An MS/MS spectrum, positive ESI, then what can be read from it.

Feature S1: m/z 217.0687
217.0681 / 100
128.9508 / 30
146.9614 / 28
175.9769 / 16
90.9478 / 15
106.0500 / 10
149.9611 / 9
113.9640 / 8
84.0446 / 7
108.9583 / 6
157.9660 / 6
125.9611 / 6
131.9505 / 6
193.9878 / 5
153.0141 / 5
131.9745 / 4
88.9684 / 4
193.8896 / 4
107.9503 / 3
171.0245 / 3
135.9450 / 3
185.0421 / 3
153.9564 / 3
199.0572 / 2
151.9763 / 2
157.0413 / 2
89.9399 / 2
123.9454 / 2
Tentative composition C7H14NaO6+. A better scan would help confirm this. tR 52 s.

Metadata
Source given for the study: environmental samples
Acquired on: Q Exactive
Extract: solid phase extraction (PPL), methanol
Method: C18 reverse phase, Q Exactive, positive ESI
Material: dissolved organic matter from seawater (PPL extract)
Title: Lab ETNP 2017 and 2018
MassIVE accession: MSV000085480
